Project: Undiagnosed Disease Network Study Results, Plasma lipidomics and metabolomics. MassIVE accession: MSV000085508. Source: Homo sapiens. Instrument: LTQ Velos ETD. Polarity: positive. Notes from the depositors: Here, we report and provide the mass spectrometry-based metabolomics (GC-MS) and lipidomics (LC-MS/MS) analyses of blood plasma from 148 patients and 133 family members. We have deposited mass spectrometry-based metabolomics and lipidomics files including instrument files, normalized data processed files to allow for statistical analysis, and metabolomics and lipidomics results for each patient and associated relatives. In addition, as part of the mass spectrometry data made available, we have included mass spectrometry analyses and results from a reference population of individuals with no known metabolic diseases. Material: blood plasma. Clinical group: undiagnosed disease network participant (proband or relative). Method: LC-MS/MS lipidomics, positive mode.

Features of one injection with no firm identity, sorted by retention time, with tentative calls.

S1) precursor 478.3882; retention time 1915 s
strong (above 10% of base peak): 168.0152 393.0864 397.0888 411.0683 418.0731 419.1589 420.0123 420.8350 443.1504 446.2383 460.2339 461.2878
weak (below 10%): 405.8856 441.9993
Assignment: Ion formula probably C29H52NO4+. This scan alone may not settle the call. Some main peaks are unassigned, so the spectrum may be mixed.

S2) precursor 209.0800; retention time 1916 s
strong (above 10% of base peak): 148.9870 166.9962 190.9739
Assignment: The ion is C11H13O4+. This scan alone may not settle the call. Some main peaks are unassigned, so the spectrum may be mixed.

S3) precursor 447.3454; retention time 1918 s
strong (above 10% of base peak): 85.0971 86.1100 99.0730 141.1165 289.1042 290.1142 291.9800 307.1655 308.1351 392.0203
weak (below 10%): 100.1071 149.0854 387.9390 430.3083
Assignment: Ion formula probably C28H47O4+. Some main peaks are unassigned, so the spectrum may be mixed.

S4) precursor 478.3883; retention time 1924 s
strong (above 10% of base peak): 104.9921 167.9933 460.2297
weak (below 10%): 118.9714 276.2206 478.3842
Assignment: Ion formula probably C29H52NO4+. This scan alone may not settle the call.

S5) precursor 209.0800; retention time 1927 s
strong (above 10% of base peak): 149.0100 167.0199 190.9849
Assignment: The ion is C11H13O4+. This scan alone may not settle the call. Some main peaks are unassigned, so the spectrum may be mixed.

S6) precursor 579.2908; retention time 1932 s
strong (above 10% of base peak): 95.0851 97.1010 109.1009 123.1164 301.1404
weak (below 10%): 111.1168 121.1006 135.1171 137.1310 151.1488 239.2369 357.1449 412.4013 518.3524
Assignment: Ion formula probably C32H44NaO8+.
Peaks:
  m/z 357.1449 C22H22NaO3+
  m/z 301.1404 C16H22NaO4+
  m/z 239.2369 C16H31O+
  m/z 135.1171 C10H15+
  m/z 123.1164 C9H15+
  m/z 121.1006 C9H13+
  m/z 111.1168 C8H15+
  m/z 109.1009 C8H13+
  m/z 97.1010 C7H13+
  m/z 95.0851 C7H11+

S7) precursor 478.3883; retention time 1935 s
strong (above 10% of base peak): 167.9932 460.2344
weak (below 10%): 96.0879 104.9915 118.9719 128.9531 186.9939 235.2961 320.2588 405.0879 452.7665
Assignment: Ion formula probably C29H52NO4+. This scan alone may not settle the call.

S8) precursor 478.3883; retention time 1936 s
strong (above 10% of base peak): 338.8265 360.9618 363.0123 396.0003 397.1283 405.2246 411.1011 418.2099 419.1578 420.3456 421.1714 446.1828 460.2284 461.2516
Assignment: Ion formula probably C29H52NO4+. This scan alone may not settle the call. Some main peaks are unassigned, so the spectrum may be mixed.

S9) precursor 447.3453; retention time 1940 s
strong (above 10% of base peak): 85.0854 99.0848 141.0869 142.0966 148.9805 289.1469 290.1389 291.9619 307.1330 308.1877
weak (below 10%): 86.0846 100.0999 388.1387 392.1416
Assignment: Ion formula probably C28H47O4+. Some main peaks are unassigned, so the spectrum may be mixed.

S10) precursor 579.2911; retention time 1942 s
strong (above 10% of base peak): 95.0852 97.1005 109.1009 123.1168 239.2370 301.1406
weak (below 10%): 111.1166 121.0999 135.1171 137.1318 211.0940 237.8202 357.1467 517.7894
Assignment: Ion formula probably C32H44NaO8+.
Peaks:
  m/z 357.1467 C22H22NaO3+
  m/z 301.1406 C16H22NaO4+
  m/z 239.2370 C16H31O+
  m/z 211.0940 C9H16NaO4+
  m/z 137.1318 C10H17+
  m/z 135.1171 C10H15+
  m/z 123.1168 C9H15+
  m/z 121.0999 C9H13+
  m/z 111.1166 C8H15+
  m/z 109.1009 C8H13+
  m/z 97.1005 C7H13+
  m/z 95.0852 C7H11+

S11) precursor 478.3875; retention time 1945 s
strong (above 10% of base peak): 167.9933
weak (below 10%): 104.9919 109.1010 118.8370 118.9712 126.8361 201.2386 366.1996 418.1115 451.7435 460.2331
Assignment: Ion formula probably C29H52NO4+. This scan alone may not settle the call.

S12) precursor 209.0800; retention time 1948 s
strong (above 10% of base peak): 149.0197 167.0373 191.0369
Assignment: The ion is C11H13O4+. This scan alone may not settle the call. Some main peaks are unassigned, so the spectrum may be mixed.

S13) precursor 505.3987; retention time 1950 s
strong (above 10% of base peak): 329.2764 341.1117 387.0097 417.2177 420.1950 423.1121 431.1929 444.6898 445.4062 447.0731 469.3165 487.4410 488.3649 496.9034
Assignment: Ion formula probably C30H53N2O4+. This scan alone may not settle the call.

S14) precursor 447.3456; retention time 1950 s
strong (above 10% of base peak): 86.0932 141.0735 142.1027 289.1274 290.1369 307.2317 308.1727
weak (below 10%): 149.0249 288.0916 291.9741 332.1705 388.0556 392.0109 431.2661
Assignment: Ion formula probably C28H47O4+. This scan alone may not settle the call. Some main peaks are unassigned, so the spectrum may be mixed.

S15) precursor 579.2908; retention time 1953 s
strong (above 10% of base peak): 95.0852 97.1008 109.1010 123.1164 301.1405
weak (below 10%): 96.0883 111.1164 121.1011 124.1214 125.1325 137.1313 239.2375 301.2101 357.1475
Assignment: Ion formula probably C32H44NaO8+.
Peaks:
  m/z 301.1405 C16H22NaO4+
  m/z 137.1313 C10H17+
  m/z 125.1325 C9H17+
  m/z 123.1164 C9H15+
  m/z 121.1011 C9H13+
  m/z 111.1164 C8H15+
  m/z 109.1010 C8H13+
  m/z 97.1008 C7H13+
  m/z 95.0852 C7H11+
